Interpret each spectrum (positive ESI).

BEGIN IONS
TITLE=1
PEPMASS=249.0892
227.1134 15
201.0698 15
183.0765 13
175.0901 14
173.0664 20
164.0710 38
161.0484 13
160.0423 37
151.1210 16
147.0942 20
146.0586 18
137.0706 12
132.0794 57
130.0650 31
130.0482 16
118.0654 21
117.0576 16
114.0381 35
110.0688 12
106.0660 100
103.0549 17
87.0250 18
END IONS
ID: Precursor loses C2H2O3 to 175.0901. Fragments with one fitting formula: 130.0650 C9H8N+, 118.0654 C8H8N+, 106.0660 C7H8N+, 103.0549 C8H7+. Eluted at 3.0 min.

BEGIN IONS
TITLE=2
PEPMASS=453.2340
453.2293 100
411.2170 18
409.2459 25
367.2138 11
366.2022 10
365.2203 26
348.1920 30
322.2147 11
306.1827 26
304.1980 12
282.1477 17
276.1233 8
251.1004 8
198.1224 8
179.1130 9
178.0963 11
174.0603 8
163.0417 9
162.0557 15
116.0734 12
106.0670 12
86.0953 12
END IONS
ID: Precursor loses CO2 to 409.2459. Eluted at 2.9 min.

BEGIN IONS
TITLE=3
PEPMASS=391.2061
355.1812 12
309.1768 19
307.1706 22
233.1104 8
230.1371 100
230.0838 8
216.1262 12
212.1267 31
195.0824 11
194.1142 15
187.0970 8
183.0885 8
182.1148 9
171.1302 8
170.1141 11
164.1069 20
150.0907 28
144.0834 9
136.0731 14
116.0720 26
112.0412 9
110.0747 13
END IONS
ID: No annotation. Eluted at 2.7 min.

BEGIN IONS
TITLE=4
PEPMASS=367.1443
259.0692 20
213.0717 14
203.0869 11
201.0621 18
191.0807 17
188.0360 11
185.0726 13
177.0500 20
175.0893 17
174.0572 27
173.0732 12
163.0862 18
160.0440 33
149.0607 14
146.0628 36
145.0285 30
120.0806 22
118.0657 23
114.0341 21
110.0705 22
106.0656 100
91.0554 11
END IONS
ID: [M+NH4]+ of C16H19N3O4S; a weak lead is Ampicillin, CC1(C)SC2C(NC(=O)C(N)c3ccccc3)C(=O)N2C1C(=O)O or something close to it. Estimated probability 0.56. Eluted at 2.9 min.
Ranked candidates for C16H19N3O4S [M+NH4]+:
- Ampicillin, CC1(C)SC2C(NC(=O)C(N)c3ccccc3)C(=O)N2C1C(=O)O: 0.56
- other: 0.44

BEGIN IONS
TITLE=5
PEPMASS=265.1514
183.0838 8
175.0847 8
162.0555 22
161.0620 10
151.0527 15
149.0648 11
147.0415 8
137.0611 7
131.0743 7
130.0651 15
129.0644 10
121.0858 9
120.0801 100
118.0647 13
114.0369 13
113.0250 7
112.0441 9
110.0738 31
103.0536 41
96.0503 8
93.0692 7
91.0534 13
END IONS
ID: Fragments with one fitting formula: 93.0692 C7H9+. Eluted at 2.8 min.

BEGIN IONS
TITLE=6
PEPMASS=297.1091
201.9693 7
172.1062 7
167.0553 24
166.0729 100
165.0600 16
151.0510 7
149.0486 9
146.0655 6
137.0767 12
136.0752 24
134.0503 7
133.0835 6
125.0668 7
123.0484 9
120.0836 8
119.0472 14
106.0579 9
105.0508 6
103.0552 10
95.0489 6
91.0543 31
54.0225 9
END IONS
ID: Fragments with one fitting formula: 103.0552 C8H7+, 91.0543 C7H7+. Eluted at 1.0 min.

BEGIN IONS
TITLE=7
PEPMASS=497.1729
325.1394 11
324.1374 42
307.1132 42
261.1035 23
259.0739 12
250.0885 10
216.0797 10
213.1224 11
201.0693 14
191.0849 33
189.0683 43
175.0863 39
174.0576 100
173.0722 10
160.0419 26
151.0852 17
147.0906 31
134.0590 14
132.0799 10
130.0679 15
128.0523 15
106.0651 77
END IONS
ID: Probably not a sample metabolite as such: calcium adduct ion, CaC17H35N3O9S+. Estimated probability 0.57. Eluted at 3.0 min.

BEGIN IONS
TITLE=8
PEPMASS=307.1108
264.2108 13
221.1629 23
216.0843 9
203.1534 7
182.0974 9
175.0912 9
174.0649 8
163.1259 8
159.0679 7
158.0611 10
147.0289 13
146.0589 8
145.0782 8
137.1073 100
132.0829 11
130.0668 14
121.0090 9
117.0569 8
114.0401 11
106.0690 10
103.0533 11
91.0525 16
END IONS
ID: Ion formula probably C15H19N2O3S+. Another ion of the same compound would help confirm this. Estimated probability 0.76. Eluted at 2.6 min.

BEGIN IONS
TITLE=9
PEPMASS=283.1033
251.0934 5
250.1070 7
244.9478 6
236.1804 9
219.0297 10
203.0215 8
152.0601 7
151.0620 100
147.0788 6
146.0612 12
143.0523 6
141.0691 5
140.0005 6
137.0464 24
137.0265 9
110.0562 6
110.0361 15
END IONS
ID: The ion is C11H15N4O5+. A better scan would help confirm this. Estimated probability 0.96. Eluted at 1.2 min.
Ranked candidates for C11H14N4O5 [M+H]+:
- 1-Methylinosine, Cn1cnc2c(ncn2C2OC(CO)C(O)C2O)c1=O: 0.11
- other: 0.89

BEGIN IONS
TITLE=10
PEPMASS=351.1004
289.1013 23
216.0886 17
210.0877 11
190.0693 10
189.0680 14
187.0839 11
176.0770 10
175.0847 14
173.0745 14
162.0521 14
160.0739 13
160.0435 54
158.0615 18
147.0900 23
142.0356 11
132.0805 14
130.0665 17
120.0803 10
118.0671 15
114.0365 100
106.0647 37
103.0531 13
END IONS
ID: [M+H]+ of C16H18N2O5S; a weak lead is penicillin v, CC1(C)SC2C(NC(=O)COc3ccccc3)C(=O)N2C1C(=O)O or something close to it. Estimated probability 0.56. Eluted at 2.6 min.
Ranked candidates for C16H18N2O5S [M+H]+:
- penicillin v, CC1(C)SC2C(NC(=O)COc3ccccc3)C(=O)N2C1C(=O)O: 0.56
- Penicillin X, CC1(C)SC2C(NC(=O)Cc3ccc(O)cc3)C(=O)N2C1C(=O)O: 0.11
- CC1(C)SC2C(NC(=O)C(O)c3ccccc3)C(=O)N2C1C(=O)O: 0.03
- other: 0.30

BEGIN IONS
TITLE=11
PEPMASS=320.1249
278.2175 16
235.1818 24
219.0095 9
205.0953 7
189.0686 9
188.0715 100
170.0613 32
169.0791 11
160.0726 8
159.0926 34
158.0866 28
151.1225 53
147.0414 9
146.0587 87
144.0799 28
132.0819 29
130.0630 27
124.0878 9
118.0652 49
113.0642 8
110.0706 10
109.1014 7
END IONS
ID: [M+H]+ of C15H17N3O5; a weak lead is O=C(CCC(=O)NC(Cc1c[nH]c2ccccc12)C(=O)O)NO or something close to it. Likely class: Carboxylic acids and derivatives. Estimated probability 0.51. Eluted at 2.9 min.

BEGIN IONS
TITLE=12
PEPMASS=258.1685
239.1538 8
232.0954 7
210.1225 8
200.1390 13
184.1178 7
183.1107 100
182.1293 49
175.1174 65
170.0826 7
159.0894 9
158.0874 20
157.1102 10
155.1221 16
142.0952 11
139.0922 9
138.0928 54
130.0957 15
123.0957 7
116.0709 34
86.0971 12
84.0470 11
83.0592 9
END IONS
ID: Fragments with one fitting formula: 116.0709 C5H10NO2+, 86.0971 C5H12N+. Eluted at 2.7 min.

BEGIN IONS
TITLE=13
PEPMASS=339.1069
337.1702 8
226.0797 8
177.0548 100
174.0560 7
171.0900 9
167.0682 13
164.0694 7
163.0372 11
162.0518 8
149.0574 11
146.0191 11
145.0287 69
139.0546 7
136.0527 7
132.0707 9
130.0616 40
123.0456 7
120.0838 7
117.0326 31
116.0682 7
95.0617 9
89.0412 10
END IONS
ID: Main product ions: 177.0548 C10H9O3+, 145.0287 C9H5O2+, 139.0546 C11H7+, 117.0326 C8H5O+. Ion C16H19O8+, likely [M+H]+ of C16H18O8; structure open. Likely class: Cinnamic acids and derivatives. Estimated probability 0.78. Eluted at 3.0 min.

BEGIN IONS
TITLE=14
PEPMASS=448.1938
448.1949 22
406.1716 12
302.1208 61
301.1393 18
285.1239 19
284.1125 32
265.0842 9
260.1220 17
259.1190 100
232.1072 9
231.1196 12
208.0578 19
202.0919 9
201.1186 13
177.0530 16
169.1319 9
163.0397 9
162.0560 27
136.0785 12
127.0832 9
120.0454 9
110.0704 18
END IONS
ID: Tentatively NC1=NC2NCC(CNc3ccc(C(=O)NC(CCC(=O)O)C(=O)O)cc3)NC2C(=O)N1 (C19H25N7O6, [M+H]+). A better scan would help confirm this. Estimated probability 0.54. Eluted at 2.9 min.
Ranked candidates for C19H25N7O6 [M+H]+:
- NC1=NC2NCC(CNc3ccc(C(=O)NC(CCC(=O)O)C(=O)O)cc3)NC2C(=O)N1: 0.54
- other: 0.46

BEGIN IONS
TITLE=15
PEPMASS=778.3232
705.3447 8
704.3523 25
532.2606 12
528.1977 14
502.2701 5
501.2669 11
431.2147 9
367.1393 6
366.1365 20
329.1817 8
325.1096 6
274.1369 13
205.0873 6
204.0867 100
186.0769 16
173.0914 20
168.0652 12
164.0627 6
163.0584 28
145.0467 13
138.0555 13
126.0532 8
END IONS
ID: Fragments with one fitting formula: 173.0914 C7H13N2O3+, 138.0555 C7H8NO2+. Eluted at 2.5 min.

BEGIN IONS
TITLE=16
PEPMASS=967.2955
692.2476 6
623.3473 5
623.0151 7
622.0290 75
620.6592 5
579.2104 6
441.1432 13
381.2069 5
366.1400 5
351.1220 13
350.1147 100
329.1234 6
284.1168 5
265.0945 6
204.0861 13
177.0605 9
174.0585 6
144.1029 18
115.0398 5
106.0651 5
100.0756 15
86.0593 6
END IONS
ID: Fragments with one fitting formula: 144.1029 C7H14NO2+, 115.0398 C5H7O3+, 106.0651 C7H8N+, 86.0593 C4H8NO+. Eluted at 3.0 min.

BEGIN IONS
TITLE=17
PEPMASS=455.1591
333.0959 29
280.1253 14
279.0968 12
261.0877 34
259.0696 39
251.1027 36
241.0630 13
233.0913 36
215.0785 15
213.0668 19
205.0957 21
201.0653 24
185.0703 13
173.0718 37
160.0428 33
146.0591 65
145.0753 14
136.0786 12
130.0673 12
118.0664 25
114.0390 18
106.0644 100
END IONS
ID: Ion C19H27N4O7S+, likely [M+H]+ of C19H26N4O7S; structure open. Estimated probability 0.78. Eluted at 3.0 min.
Ranked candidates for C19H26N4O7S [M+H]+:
- CC1(C)SC(C(NC(=O)C(N)c2ccccc2)C(=O)NC(CO)C(=O)O)NC1C(=O)O (in silico): 0.15
- other: 0.85

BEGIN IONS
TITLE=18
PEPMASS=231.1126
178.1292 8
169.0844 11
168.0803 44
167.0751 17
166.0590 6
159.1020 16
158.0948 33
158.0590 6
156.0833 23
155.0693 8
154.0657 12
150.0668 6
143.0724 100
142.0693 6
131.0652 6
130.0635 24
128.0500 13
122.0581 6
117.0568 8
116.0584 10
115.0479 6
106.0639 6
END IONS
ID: [M+H]+ of C13H14N2O2; a weak lead is Tetrahydroharman-3-carboxylic acid, CC1NC(C(=O)O)Cc2c1[nH]c1ccccc21 or something close to it. A better scan would help confirm this. Estimated probability 0.63. Eluted at 3.0 min.
Ranked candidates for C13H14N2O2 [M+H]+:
- Tetrahydroharman-3-carboxylic acid, CC1NC(C(=O)O)Cc2c1[nH]c1ccccc21: 0.44
- CC1NCC(C(=O)O)c2c1[nH]c1ccccc21: 0.05
- CC1NC(=O)C(O)Cc2c1[nH]c1ccccc21: 0.04
- CC1c2c([nH]c3ccccc23)CNC1C(=O)O: 0.03
- other: 0.44

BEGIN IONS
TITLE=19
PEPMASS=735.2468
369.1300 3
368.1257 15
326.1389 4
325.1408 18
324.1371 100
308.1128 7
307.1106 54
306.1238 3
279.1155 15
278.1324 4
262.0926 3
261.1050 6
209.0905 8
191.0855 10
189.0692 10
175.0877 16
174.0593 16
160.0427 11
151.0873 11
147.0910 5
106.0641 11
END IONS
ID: Ion formula probably C32H43N6O10S2+. Likely class: Carboxylic acids and derivatives. Estimated probability 0.89. Eluted at 2.6 min.
Ranked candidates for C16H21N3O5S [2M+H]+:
- CC1(C)SC(C(NC(=O)C(N)c2ccccc2)C(=O)O)NC1C(=O)O: 0.30
- other: 0.70

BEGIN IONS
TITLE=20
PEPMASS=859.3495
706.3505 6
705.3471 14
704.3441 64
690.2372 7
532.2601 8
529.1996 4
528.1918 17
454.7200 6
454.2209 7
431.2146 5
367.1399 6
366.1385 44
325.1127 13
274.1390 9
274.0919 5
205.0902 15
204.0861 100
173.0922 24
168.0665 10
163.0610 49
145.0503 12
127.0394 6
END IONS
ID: Fragments with one fitting formula: 168.0665 C8H10NO3+, 127.0394 C6H7O3+. Eluted at 2.5 min.

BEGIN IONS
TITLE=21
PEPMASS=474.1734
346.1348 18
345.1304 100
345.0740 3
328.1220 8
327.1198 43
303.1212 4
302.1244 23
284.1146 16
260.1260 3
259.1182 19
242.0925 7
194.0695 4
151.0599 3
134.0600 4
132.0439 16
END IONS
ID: [M+H]+ of C20H23N7O7, probably Folinic acid, Nc1nc(=O)c2c([nH]1)NCC(CNc1ccc(C(=O)NC(CCC(=O)O)C(=O)O)cc1)N2C=O. Likely class: Carboxylic acids and derivatives. Estimated probability 0.74. Eluted at 2.6 min.
Ranked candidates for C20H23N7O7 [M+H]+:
- Folinic acid, Nc1nc(=O)c2c([nH]1)NCC(CNc1ccc(C(=O)NC(CCC(=O)O)C(=O)O)cc1)N2C=O: 0.74
- CN1C(=O)c2nc(N)nc(=O)n2CC1CNc1ccc(C(=O)NC(CCC(=O)O)C(=O)O)cc1: 0.05
- 10-Formyltetrahydrofolate, Nc1nc2c(c(=O)[nH]1)NC(CN(C=O)c1ccc(C(=O)NC(CCC(=O)O)C(=O)O)cc1)CN2: 0.03
- other: 0.18

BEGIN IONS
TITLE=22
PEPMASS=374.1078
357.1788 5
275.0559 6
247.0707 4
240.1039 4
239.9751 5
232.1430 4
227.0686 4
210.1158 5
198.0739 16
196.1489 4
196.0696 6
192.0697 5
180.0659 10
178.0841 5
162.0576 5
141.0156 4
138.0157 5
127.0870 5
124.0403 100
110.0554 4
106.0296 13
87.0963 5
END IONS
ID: The ion is C15H20NO10+. A better scan would help confirm this. Eluted at 1.0 min.

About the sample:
Sample origin: Mus musculus
Acquired on: maXis
Preparation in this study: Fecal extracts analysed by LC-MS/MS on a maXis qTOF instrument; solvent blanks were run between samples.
This injection: material: feces; treatment: antibiotics (ampicillin, vancomycin, neomycin, metronidazole) and bile acid gavage; time: week 2, t=0; method: maXis qTOF, LC-MS/MS
Project: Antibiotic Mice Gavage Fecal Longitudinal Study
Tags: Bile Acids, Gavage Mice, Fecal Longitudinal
